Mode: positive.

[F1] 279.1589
• Peak: 149.0229, Intensity: 100.0 C8H5O3+
Call: C16H23O4+; most likely C16H22O4 as [M+H]+. No structure assigned. Class: Benzene and substituted derivatives. Estimated probability 0.99. Observed at 25.0 min.
Chance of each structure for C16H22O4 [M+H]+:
- Dibutyl phthalate, CCCCOC(=O)c1ccccc1C(=O)OCCCC (30%)
- Diisobutyl phthalate, CC(C)COC(=O)c1ccccc1C(=O)OCC(C)C (7%)
- MEHP, CCCCC(CC)COC(=O)c1ccccc1C(=O)O (5%)
- none of these (58%)

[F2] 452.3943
• Peak: 97.1011, Intensity: 10.9 C7H13+
• Peak: 133.0856, Intensity: 100.0
• Peak: 140.1430, Intensity: 61.4
• Peak: 141.1462, Intensity: 12.4
• Peak: 145.1222, Intensity: 11.9 C8H17O2+
• Peak: 149.0595, Intensity: 9.8
• Peak: 151.0965, Intensity: 8.7 C6H15O4+
• Peak: 155.0699, Intensity: 12.3 C8H11O3+
• Peak: 163.1323, Intensity: 23.4 C8H19O3+
• Peak: 167.9934, Intensity: 19.4
• Peak: 177.1120, Intensity: 15.7
• Peak: 185.1643, Intensity: 20.0
• Peak: 195.1226, Intensity: 7.2 C8H19O5+
• Peak: 239.1479, Intensity: 33.1 C10H23O6+
• Peak: 255.1591, Intensity: 7.2
• Peak: 280.2993, Intensity: 81.9
• Peak: 288.2048, Intensity: 9.4
• Peak: 298.3099, Intensity: 34.7
• Peak: 317.1951, Intensity: 9.3
• Peak: 378.2742, Intensity: 10.2
• Peak: 434.3028, Intensity: 13.2
• Peak: 435.3669, Intensity: 13.6 C24H51O6+
Call: Tentative composition C24H54NO6+. Estimated probability 0.77. Observed at 25.0 min.

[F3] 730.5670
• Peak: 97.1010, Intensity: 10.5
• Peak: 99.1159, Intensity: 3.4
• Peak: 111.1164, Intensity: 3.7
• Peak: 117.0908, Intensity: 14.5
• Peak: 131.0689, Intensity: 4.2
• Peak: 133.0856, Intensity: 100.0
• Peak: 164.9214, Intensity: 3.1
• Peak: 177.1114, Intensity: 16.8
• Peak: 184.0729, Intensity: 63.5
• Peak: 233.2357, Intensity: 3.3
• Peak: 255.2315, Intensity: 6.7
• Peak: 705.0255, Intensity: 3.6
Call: Low-mass fragments fit 117.0908 C6H13O2+, 97.1010 C7H13+. Formula: undetermined. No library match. Observed at 25.1 min.

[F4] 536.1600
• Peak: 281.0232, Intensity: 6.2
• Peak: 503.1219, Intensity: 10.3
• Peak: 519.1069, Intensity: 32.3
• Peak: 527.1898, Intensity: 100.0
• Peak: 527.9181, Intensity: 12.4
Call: Likely siloxane background ion. A better scan would help confirm this. Estimated probability 0.93. Observed at 25.1 min.

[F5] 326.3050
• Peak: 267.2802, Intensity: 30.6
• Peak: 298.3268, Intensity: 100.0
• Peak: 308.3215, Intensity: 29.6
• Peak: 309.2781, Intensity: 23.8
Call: Tentative composition C20H40NO2+. Much of the strong signal is not assigned to this ion. Observed at 25.1 min.

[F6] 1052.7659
• Peak: 97.1010, Intensity: 6.6 C7H13+
• Peak: 111.1166, Intensity: 5.1 C8H15+
• Peak: 113.0596, Intensity: 3.5
• Peak: 117.0908, Intensity: 20.3 C6H13O2+
• Peak: 131.0701, Intensity: 7.7 C6H11O3+
• Peak: 133.0855, Intensity: 100.0 C6H13O3+
• Peak: 175.0962, Intensity: 4.4 C8H15O4+
• Peak: 177.1117, Intensity: 24.2 C8H17O4+
Call: C52H110NO19+; most likely C52H106O19 as [M+NH4]+. No structure assigned. Estimated probability 0.80. Observed at 25.1 min.
Chance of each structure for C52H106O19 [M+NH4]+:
- CCCCCCCCCCCCCCCCOCCOCCOCCOCCOCCOCCOCCOCCOCCOCCOCCOCCOCCOCCOCCOCCOCCOCCO (45%)
- none of these (55%)

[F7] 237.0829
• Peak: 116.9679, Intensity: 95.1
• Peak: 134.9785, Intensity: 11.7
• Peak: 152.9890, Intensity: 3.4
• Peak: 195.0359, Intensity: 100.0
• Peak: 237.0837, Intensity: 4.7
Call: Reads as calcium adduct ion (CaC8H21O3S+). Estimated probability 0.93. Observed at 25.2 min.

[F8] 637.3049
• Peak: 147.1165, Intensity: 13.4 C11H15+
• Peak: 184.0730, Intensity: 8.6
• Peak: 239.0463, Intensity: 9.3 C11H12O4P+
• Peak: 295.1089, Intensity: 4.3 C15H20O4P+
• Peak: 337.0233, Intensity: 52.5 C11H15O8P2+
• Peak: 393.0854, Intensity: 62.6 C15H23O8P2+
• Peak: 469.1164, Intensity: 23.4 C21H27O8P2+
• Peak: 525.1797, Intensity: 84.5 C25H35O8P2+
• Peak: 581.2418, Intensity: 100.0 C29H43O8P2+
• Peak: 637.3030, Intensity: 4.0 C33H51O8P2+ (precursor)
Call: Tentative composition C33H51O8P2+. Estimated probability 0.58. Observed at 25.2 min.
Chance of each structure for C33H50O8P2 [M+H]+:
- CC(C)(C)c1ccc(OP2(=O)OCC3(CO2)COP(=O)(Oc2ccc(C(C)(C)C)cc2C(C)(C)C)OC3)c(C(C)(C)C)c1 (28%)
- none of these (72%)

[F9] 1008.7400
• Peak: 97.1011, Intensity: 9.4 C7H13+
• Peak: 111.1167, Intensity: 7.0 C8H15+
• Peak: 113.0595, Intensity: 3.9
• Peak: 117.0909, Intensity: 18.1 C6H13O2+
• Peak: 131.0704, Intensity: 6.0 C6H11O3+
• Peak: 133.0856, Intensity: 100.0 C6H13O3+
• Peak: 175.0957, Intensity: 3.4
• Peak: 177.1118, Intensity: 22.5 C8H17O4+
• Peak: 465.2310, Intensity: 3.0
• Peak: 526.2868, Intensity: 4.0
• Peak: 527.2916, Intensity: 3.6
Call: [M+NH4]+ of C50H102O18; a weak lead is CCCCCCCCCCCCCCCCOCCOCCOCCOCCOCCOCCOCCOCCOCCOCCOCCOCCOCCOCCOCCOCCOCCO or something close to it. Estimated probability 0.52. Observed at 25.4 min.
Chance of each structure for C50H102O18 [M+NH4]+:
- CCCCCCCCCCCCCCCCOCCOCCOCCOCCOCCOCCOCCOCCOCCOCCOCCOCCOCCOCCOCCOCCOCCO (52%)
- none of these (48%)

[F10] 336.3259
• Peak: 95.0854, Intensity: 34.2 C7H11+
• Peak: 97.1011, Intensity: 20.7 C7H13+
• Peak: 100.0756, Intensity: 8.5 C5H10NO+
• Peak: 109.1011, Intensity: 30.3 C8H13+
• Peak: 111.1167, Intensity: 13.4 C8H15+
• Peak: 114.0913, Intensity: 15.3 C6H12NO+
• Peak: 121.1009, Intensity: 15.5 C9H13+
• Peak: 123.1166, Intensity: 22.5 C9H15+
• Peak: 128.1066, Intensity: 11.2 C7H14NO+
• Peak: 133.1011, Intensity: 10.0 C10H13+
• Peak: 135.1169, Intensity: 12.8 C10H15+
• Peak: 137.1323, Intensity: 12.4 C10H17+
• Peak: 142.1224, Intensity: 9.6 C8H16NO+
• Peak: 147.1165, Intensity: 9.3 C11H15+
• Peak: 149.1322, Intensity: 11.8 C11H17+
• Peak: 151.1478, Intensity: 8.2 C11H19+
• Peak: 161.1323, Intensity: 9.1 C12H17+
• Peak: 163.1477, Intensity: 8.2 C12H19+
• Peak: 175.1475, Intensity: 11.8 C13H19+
• Peak: 301.2885, Intensity: 62.7 C22H37+
• Peak: 319.2990, Intensity: 100.0 C22H39O+
• Peak: 336.3262, Intensity: 90.5 C22H42NO+ (precursor)
Call: Tentatively the lipid FA 22:2 amide (C22H41NO, [M+H]+). Estimated probability 0.80. Observed at 25.4 min.

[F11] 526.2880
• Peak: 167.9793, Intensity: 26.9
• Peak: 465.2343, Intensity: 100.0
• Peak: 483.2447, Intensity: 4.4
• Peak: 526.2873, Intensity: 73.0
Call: Tentative formulas, best first: C27H41N3NaO6+ (100% of fragment height). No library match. Observed at 25.5 min.

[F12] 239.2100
• Peak: 98.0964, Intensity: 12.8 C6H12N+
• Peak: 116.9679, Intensity: 2.9
• Peak: 124.1119, Intensity: 14.9 C8H14N+
• Peak: 125.0959, Intensity: 13.8 C8H13O+
• Peak: 126.1275, Intensity: 3.4 C8H16N+
• Peak: 127.1307, Intensity: 4.2
• Peak: 138.1275, Intensity: 11.1 C9H16N+
• Peak: 139.1115, Intensity: 18.0 C9H15O+
• Peak: 156.1381, Intensity: 2.4
• Peak: 164.1432, Intensity: 13.9 C11H18N+
• Peak: 165.1271, Intensity: 3.7 C11H17O+
• Peak: 178.1587, Intensity: 5.6 C12H20N+
• Peak: 182.1537, Intensity: 69.6 C11H20NO+
• Peak: 196.1693, Intensity: 23.6 C12H22NO+
• Peak: 221.2010, Intensity: 11.1 C14H25N2+
• Peak: 222.1848, Intensity: 24.7 C14H24NO+
• Peak: 239.2115, Intensity: 100.0 C14H27N2O+ (precursor)
Call: C14H27N2O+; most likely C14H26N2O as [M+H]+. No structure assigned. Estimated probability 0.72. Observed at 25.6 min.

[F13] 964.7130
• Peak: 97.1010, Intensity: 10.0 C7H13+
• Peak: 111.1167, Intensity: 4.7 C8H15+
• Peak: 117.0908, Intensity: 21.8 C6H13O2+
• Peak: 131.0701, Intensity: 7.4 C6H11O3+
• Peak: 133.0856, Intensity: 100.0 C6H13O3+
• Peak: 175.0964, Intensity: 3.4
• Peak: 177.1118, Intensity: 24.9 C8H17O4+
Call: [M+NH4]+ of C48H98O17; a weak lead is CCCCCCCCCCCCCCCCOCCOCCOCCOCCOCCOCCOCCOCCOCCOCCOCCOCCOCCOCCOCCOCCO or something close to it. Class: Organooxygen compounds. Estimated probability 0.51. Observed at 25.6 min.
Chance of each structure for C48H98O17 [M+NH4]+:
- CCCCCCCCCCCCCCCCOCCOCCOCCOCCOCCOCCOCCOCCOCCOCCOCCOCCOCCOCCOCCOCCO (43%)
- none of these (57%)

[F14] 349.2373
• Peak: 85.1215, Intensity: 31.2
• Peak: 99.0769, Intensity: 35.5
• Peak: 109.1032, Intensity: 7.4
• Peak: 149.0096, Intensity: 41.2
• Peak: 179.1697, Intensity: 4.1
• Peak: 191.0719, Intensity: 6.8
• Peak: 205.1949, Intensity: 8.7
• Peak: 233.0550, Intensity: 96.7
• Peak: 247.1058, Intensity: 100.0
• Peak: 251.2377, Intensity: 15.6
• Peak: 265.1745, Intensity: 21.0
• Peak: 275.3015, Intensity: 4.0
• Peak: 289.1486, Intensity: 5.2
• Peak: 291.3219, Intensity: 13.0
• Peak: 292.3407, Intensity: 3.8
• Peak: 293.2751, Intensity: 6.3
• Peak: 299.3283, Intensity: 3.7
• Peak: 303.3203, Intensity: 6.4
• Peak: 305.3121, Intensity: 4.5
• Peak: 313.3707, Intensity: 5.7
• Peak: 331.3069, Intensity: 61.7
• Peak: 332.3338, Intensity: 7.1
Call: The ion is C21H33O4+. A better scan would help confirm this. Much of the strong signal is not assigned to this ion. Observed at 25.7 min.

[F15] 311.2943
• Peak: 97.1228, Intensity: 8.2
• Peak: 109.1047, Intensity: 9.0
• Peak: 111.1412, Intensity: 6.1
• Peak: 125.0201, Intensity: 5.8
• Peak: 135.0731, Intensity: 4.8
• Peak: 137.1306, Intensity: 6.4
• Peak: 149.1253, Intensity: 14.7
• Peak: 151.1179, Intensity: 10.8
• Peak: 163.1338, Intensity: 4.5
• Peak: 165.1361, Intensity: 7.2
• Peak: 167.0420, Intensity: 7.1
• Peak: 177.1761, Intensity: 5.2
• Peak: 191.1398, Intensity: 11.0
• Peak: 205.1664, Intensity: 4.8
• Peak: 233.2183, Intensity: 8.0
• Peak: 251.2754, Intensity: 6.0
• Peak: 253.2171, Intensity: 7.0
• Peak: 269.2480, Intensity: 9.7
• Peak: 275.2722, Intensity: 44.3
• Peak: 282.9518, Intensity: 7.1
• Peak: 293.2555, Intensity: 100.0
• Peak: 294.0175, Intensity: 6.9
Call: Tentative composition C20H39O2+. Much of the strong signal is not assigned to this ion. Observed at 25.7 min.

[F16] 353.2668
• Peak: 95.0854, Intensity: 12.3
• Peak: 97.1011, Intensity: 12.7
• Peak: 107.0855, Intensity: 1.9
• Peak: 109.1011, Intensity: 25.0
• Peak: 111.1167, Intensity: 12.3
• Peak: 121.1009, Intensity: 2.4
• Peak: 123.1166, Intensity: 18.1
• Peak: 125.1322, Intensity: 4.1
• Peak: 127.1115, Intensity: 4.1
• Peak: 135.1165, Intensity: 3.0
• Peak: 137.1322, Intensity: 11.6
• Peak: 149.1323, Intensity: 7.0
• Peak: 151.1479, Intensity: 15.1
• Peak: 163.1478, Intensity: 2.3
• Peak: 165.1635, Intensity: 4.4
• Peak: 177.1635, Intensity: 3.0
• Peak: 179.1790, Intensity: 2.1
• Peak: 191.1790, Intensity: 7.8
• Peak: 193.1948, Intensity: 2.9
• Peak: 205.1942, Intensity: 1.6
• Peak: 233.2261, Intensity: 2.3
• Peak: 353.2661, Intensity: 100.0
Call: Low-mass fragments fit 165.1635 C12H21+, 163.1478 C12H19+, 151.1479 C11H19+, 149.1323 C11H17+, 137.1322 C10H17+, 135.1165 C10H15+, 127.1115 C8H15O+, 125.1322 C9H17+, 123.1166 C9H15+, 121.1009 C9H13+, 111.1167 C8H15+, 109.1011 C8H13+, 107.0855 C8H11+, 97.1011 C7H13+, 95.0854 C7H11+. Tentative formulas, best first: C21H37O4+ (100% of fragment height). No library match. Observed at 25.8 min.

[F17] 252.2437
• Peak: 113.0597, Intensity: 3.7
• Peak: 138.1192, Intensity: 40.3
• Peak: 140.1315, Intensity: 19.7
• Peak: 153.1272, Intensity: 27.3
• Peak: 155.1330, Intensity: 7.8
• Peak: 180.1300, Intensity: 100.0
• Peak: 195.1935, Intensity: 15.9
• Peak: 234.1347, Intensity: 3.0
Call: The ion is C15H30N3+. A better scan would help confirm this. Much of the strong signal is not assigned to this ion. Observed at 25.9 min.

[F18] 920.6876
• Peak: 97.1010, Intensity: 9.3 C7H13+
• Peak: 111.1167, Intensity: 5.9 C8H15+
• Peak: 117.0908, Intensity: 18.8 C6H13O2+
• Peak: 131.0700, Intensity: 7.3 C6H11O3+
• Peak: 133.0856, Intensity: 100.0 C6H13O3+
• Peak: 175.0963, Intensity: 3.9
• Peak: 177.1118, Intensity: 25.2 C8H17O4+
Call: C46H98NO16+; most likely C46H94O16 as [M+NH4]+. No structure assigned. Estimated probability 0.81. Observed at 25.9 min.
Chance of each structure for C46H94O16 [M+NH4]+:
- CCCCCCCCCCCCCCCCOCCOCCOCCOCCOCCOCCOCCOCCOCCOCCOCCOCCOCCOCCOCCO (45%)
- none of these (55%)

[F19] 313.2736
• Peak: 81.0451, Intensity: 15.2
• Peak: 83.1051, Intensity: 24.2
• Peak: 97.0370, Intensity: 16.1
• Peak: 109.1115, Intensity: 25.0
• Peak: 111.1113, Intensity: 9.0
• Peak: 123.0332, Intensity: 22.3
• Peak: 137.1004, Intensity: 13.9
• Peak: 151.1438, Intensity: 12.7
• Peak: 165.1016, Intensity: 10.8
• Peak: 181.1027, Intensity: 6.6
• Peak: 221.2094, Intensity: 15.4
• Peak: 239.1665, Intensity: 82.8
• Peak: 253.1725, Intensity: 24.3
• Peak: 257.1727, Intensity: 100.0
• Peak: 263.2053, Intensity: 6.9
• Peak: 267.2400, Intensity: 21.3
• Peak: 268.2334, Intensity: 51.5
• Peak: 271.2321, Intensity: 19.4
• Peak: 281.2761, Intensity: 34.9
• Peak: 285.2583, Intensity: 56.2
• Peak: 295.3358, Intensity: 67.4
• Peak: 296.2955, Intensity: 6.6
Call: The ion is C19H37O3+. A better scan would help confirm this. Much of the strong signal is not assigned to this ion. Observed at 25.9 min.

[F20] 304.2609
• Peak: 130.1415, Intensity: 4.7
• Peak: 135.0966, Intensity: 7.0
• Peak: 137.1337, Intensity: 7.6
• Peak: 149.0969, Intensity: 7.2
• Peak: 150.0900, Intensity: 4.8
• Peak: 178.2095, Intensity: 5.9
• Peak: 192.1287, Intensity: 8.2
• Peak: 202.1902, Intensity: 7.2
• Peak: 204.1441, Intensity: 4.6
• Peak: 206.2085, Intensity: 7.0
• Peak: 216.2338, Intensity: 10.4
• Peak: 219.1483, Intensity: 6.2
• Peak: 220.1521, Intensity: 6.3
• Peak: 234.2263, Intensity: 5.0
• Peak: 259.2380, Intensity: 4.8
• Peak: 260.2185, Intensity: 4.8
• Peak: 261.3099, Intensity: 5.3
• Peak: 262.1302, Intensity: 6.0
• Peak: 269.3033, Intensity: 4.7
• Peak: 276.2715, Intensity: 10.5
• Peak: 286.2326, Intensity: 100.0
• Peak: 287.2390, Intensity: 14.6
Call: Tentative composition C18H35NNaO+. Another ion of the same compound would help confirm this. Much of the strong signal is not assigned to this ion. Observed at 26.0 min.

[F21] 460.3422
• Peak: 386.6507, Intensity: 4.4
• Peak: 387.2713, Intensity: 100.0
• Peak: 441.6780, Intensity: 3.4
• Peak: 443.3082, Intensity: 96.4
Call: The ion is C28H46NO4+. A better scan would help confirm this. Much of the strong signal is not assigned to this ion. Observed at 26.0 min.

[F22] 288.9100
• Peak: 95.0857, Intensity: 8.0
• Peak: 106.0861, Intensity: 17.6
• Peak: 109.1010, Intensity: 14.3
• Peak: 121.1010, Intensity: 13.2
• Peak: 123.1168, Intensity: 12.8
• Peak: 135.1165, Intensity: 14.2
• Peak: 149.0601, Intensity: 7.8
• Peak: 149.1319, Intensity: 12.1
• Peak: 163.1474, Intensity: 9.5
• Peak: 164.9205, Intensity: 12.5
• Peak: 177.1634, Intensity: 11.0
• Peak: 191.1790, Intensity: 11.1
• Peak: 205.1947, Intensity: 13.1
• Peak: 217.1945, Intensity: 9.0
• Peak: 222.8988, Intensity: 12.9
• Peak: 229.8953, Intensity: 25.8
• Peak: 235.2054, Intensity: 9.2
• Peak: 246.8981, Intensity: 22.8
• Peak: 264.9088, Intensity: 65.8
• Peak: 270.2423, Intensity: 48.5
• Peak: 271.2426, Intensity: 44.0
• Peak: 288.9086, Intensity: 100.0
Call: Formula: undetermined. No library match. Observed at 26.1 min.

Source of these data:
Species: Homo sapiens
Mass spectrometer: LTQ Orbitrap Velos
Run details: extract: MPLEx chloroform/methanol, organic phase; material: primary human airway epithelial cells; time: 0 h; treatment: icMERS-CoV infection; method: lipidomics, positive mode, LTQ Orbitrap Velos, HSS T3 column
Study: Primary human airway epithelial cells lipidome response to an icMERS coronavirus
